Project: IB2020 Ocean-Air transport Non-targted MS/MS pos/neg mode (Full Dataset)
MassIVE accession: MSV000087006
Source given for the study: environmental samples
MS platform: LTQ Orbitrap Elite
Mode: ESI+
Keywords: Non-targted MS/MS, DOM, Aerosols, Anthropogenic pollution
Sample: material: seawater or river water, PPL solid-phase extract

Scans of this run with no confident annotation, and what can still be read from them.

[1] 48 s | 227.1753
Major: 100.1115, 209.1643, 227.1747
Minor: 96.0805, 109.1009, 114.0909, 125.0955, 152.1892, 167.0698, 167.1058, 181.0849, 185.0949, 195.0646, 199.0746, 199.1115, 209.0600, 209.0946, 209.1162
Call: Ion C12H23N2O2+, likely [M+H]+ of C12H22N2O2; structure open.
Fragment ions: m/z 96.0805 C6H10N+; m/z 100.1115 C6H14N+; m/z 109.1009 C8H13+; m/z 114.0909 C6H12NO+; m/z 167.1058 C10H15O2+ (loss of C2H8N2); m/z 209.1643 C12H21N2O+ (loss of H2O); m/z 227.1747 precursor
Structure candidates for C12H22N2O2 [M+H]+, most likely first: 1,8-diazacyclotetradeca-7,14-diene-7,14-diol, OC1=NCCCCCC(O)=NCCCCC1 0.24; 1,8-diazacyclotetradecane-2,7-dione, O=C1CCCCC(=O)NCCCCCCN1 0.11; 6-(3,4,5,6-tetrahydro-2H-azepin-7-ylamino)hexanoic acid, O=C(O)CCCCCNC1=NCCCCC1 0.06; other 0.59

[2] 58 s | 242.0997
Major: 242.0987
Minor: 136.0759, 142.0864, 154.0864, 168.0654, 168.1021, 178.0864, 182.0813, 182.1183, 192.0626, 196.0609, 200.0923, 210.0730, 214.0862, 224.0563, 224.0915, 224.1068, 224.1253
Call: Tentative composition C9H17NNaO5+.
Fragment ions: m/z 136.0759 C8H10NO+; m/z 142.0864 C7H12NO2+; m/z 154.0864 C8H12NO2+ (loss of CH5NaO3); m/z 168.0654 C8H10NO3+ (loss of CH7NaO2); m/z 168.1021 C9H14NO2+ (loss of H3NaO3); m/z 182.0813 C9H12NO3+ (loss of H5NaO2); m/z 210.0730 C8H13NNaO4+ (loss of CH4O); m/z 242.0987 precursor

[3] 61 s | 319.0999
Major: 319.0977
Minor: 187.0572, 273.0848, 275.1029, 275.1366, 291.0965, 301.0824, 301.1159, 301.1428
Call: Tentative composition C11H20NaO9+. A better scan would help confirm this.

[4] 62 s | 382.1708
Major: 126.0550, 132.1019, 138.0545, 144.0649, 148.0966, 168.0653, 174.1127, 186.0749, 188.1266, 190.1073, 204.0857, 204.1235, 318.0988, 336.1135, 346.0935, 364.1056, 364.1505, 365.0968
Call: Ion C15H28NO10+, likely [M+H]+ of C15H27NO10; structure open.
Fragment ions: m/z 126.0550 C6H8NO2+; m/z 132.1019 C6H14NO2+; m/z 138.0545 C7H8NO2+; m/z 144.0649 C6H10NO3+; m/z 148.0966 C6H14NO3+; m/z 168.0653 C8H10NO3+; m/z 186.0749 C8H12NO4+; m/z 188.1266 C9H18NO3+; m/z 190.1073 C8H16NO4+; m/z 204.0857 C8H14NO5+
Structure candidates for C15H27NO10 [M+H]+, most likely first: alpha-Fucp-(1->3)-GlcpNAcOMe, COC1OC(CO)C(O)C(OC2OC(C)C(O)C(O)C2O)C1NC(C)=O 0.10; COC1OC(CO)C(OC2OC(C)C(O)C(O)C2O)C(O)C1NC(C)=O 0.04; other 0.86

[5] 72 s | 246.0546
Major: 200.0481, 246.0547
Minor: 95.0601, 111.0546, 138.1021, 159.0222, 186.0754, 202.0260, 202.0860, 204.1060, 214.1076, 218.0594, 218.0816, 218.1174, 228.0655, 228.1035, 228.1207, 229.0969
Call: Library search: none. Tentative formulas, best first: C8H12N3O4S+ 0.29. Losses from the precursor: CO to 218.0594, CH2O2 to 200.0481. Fragments with one fitting formula: 138.1021 C7H12N3+, 111.0546 C5H7N2O+, 95.0601 C5H7N2+.

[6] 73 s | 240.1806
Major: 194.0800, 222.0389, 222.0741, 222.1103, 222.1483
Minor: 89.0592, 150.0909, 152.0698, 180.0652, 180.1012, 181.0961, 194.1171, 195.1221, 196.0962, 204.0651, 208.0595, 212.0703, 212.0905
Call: Ion formula C10H26NO5+; adduct and structure open. A better scan would help confirm this.

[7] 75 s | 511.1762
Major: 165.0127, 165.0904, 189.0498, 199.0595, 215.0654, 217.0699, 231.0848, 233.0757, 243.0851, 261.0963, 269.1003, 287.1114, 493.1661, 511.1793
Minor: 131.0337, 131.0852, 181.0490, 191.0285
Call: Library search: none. No confident formula. Fragments with one fitting formula: 165.0904 C10H13O2+, 131.0852 C10H11+.

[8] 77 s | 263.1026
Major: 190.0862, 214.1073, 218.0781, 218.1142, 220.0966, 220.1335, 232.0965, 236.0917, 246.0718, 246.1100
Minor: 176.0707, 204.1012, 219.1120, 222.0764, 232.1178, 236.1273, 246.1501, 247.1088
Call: Tentative composition C13H15N2O4+. This spectrum alone may not be enough to confirm it. Some main peaks are unassigned, so the spectrum may be mixed.
